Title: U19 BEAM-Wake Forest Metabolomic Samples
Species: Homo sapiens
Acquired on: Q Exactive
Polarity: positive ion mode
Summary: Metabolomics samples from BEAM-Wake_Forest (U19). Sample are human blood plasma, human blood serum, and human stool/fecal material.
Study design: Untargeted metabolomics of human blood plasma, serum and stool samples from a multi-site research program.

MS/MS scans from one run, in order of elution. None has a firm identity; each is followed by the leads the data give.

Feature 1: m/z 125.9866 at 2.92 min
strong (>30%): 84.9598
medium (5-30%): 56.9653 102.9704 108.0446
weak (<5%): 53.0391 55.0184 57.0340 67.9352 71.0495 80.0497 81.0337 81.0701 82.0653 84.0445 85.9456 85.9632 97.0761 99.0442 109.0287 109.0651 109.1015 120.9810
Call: Likely calcium adduct ion: CaC3H4NO2+.

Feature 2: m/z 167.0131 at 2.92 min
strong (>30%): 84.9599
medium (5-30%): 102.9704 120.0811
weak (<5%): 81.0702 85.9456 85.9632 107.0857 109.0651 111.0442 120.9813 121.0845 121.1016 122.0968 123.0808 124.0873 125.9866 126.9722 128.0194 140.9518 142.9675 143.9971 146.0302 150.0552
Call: Likely calcium adduct ion: CaC5H7N2O2+.

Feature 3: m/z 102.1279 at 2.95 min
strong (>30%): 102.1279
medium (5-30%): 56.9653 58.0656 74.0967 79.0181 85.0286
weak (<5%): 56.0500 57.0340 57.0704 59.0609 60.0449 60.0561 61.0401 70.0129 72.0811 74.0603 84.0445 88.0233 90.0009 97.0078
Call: Tentatively Triethylamine, CCN(CC)CC (C6H15N, [M+H]+).

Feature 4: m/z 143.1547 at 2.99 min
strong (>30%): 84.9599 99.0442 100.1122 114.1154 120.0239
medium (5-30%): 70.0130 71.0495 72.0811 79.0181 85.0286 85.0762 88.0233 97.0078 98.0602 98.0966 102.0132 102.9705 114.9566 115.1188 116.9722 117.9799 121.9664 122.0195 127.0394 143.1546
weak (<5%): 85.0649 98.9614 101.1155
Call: C8H19N2+; most likely C8H18N2 as [M+H]+. No structure assigned.
Peak assignments: 72.0811 C4H10N+ (loss of C4H9N); 85.0762 C4H9N2+ (loss of C4H10); 98.0966 C6H12N+ (loss of C2H7N); 100.1122 C6H14N+ (loss of C2H5N); 143.1546 C8H19N2+ (precursor)

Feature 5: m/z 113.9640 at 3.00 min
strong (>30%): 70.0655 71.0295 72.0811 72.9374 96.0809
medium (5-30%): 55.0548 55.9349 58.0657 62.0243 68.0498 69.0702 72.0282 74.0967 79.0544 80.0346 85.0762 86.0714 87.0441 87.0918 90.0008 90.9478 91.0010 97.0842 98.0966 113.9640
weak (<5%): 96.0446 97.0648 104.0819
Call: Likely iron adduct ion: FeC2H4NO+. This scan alone may not settle the call.

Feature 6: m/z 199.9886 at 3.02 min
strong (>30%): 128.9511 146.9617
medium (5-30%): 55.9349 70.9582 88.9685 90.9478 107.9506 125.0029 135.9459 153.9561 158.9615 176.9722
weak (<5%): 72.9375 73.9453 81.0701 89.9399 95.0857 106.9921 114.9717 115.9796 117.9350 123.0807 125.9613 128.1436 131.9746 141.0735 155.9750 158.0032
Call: Reads as inorganic or metal-containing ion.

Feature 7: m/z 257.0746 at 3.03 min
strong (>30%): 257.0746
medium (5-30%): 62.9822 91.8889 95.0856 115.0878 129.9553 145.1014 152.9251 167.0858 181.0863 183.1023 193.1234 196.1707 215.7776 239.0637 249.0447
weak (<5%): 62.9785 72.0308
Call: Best ion formula, uncertain: C14H13N2OS+. This scan alone may not settle the call.

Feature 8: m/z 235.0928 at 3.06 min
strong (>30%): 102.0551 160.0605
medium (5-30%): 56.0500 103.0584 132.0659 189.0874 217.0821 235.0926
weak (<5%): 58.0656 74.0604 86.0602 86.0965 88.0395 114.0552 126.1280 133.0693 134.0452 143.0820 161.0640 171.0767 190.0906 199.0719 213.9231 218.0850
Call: [M+H]+ of C8H14N2O6, probably Ethylenediaminetriacetic acid, O=C(O)CNCCN(CC(=O)O)CC(=O)O. Likely class: Carboxylic acids and derivatives.
Structure candidates for C8H14N2O6 [M+H]+, most likely first: Ethylenediaminetriacetic acid, O=C(O)CNCCN(CC(=O)O)CC(=O)O (0.71); other (0.29)
Peak assignments: 56.0500 C3H6N+; 102.0551 C4H8NO2+ (*CCNCC(=O)O); 132.0659 C5H10NO3+; 160.0605 C6H10NO4+ (*CCN(CC(=O)O)CC(=O)O); 189.0874 C7H13N2O4+ (loss of CH2O2); 217.0821 C8H13N2O5+ (loss of H2O); 235.0926 C8H15N2O6+ (precursor)

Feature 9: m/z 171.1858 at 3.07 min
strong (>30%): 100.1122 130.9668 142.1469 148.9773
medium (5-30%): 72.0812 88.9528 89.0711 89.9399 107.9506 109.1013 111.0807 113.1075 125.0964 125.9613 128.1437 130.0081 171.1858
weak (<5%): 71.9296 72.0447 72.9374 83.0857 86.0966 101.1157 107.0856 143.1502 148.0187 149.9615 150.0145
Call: Composition C10H23N2+; not identified further. This scan alone may not settle the call. Much of the strong signal is not assigned to this ion.

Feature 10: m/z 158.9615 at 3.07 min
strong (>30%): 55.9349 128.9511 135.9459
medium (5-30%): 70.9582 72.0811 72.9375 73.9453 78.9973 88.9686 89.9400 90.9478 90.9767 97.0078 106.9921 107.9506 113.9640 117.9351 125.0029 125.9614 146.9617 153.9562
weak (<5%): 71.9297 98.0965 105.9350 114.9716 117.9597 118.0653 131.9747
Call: Reads as inorganic or metal-containing ion.

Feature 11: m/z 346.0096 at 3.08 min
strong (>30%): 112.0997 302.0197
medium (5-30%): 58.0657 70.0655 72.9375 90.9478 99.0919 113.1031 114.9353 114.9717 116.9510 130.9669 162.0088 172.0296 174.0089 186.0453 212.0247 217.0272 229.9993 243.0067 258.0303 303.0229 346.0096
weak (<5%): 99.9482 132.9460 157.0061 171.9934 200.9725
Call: Likely iron adduct ion: FeC10H14N2O8+. This scan alone may not settle the call.

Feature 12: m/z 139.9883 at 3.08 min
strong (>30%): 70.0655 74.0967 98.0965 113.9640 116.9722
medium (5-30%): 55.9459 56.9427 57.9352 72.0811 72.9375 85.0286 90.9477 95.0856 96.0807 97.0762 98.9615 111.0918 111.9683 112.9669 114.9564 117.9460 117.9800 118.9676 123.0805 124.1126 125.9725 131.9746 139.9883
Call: Reads as inorganic or metal-containing ion. This scan alone may not settle the call.

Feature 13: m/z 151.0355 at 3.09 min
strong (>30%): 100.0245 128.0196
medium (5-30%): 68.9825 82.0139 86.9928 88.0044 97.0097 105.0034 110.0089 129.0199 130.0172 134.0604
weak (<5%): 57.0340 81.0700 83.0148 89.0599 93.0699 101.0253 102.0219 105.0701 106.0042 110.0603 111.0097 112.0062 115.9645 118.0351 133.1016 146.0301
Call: Likely magnesium adduct ion: MgC5H7N2O2+. This scan alone may not settle the call.

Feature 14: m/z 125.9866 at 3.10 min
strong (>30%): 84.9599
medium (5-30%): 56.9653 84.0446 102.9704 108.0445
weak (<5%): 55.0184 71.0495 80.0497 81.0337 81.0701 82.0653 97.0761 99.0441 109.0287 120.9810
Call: Likely calcium adduct ion: CaC3H4NO2+.

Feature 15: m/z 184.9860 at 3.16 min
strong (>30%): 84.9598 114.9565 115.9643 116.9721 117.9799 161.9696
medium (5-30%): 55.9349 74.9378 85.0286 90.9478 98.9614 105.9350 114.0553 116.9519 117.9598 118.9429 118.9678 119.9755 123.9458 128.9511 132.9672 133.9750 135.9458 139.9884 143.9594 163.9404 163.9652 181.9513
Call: Reads as inorganic or metal-containing ion.

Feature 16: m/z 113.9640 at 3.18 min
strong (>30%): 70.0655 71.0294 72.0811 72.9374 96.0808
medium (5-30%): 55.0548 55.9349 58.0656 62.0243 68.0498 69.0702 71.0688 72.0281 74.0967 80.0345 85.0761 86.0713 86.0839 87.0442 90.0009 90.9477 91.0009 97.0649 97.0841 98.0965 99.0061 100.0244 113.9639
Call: Likely iron adduct ion: FeC2H4NO+. This scan alone may not settle the call.

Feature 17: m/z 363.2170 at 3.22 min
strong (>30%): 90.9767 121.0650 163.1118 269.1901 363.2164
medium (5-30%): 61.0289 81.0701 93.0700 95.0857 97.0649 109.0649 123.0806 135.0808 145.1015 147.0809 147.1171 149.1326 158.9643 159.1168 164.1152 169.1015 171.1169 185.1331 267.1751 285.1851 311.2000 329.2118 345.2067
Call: C21H31O5+; most likely C21H30O5 as [M+H]+. No structure assigned. Likely class: Steroids and steroid derivatives.
Structure candidates for C21H30O5 [M+H]+, most likely first: CC12CCC(=O)C=C1CCC1C2C(=O)CC2(C)C1CCC2(O)C(O)CO (0.16); CC(=O)C1(OO)CCC2C3CCC4=CC(=O)CCC4(C)C3C(O)CC21C (in silico) (0.05); CC12CCC(=O)C=C1CCC1C2C(O)CC2(C)C1CCC21OC1(O)CO (0.05); other (0.74)
Peak assignments: 61.0289 C2H5O2+; 81.0701 C6H9+; 93.0700 C7H9+; 95.0857 C7H11+; 97.0649 C6H9O+; 109.0649 C7H9O+; 121.0650 C8H9O+; 123.0806 C8H11O+; 135.0808 C9H11O+; 145.1015 C11H13+; 147.0809 C10H11O+; 147.1171 C11H15+; 149.1326 C11H17+; 159.1168 C12H15+; 163.1118 C11H15O+; 169.1015 C13H13+; 171.1169 C13H15+; 185.1331 C14H17+; 267.1751 C19H23O+ (loss of C2H8O4); 269.1901 C19H25O+ (loss of C2H6O4); 285.1851 C19H25O2+ (loss of C2H6O3); 345.2067 C21H29O4+ (loss of H2O); 363.2164 C21H31O5+ (precursor)

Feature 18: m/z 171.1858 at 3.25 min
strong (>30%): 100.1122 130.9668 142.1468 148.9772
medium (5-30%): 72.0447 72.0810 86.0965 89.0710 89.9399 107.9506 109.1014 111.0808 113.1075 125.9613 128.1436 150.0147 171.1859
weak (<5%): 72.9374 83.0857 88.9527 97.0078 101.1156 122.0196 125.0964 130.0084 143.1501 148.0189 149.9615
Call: Composition C10H23N2+; not identified further. This scan alone may not settle the call. Much of the strong signal is not assigned to this ion.

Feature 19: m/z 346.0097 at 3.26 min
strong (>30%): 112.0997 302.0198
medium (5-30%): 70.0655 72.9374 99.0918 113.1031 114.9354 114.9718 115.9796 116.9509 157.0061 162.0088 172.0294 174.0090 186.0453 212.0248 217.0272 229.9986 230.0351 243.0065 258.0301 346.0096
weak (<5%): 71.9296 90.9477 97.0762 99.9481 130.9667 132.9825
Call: Mass differences fit CO2 to 302.0198. Low-mass fragments fit 99.0918 C5H11N2+, 70.0655 C4H8N+.
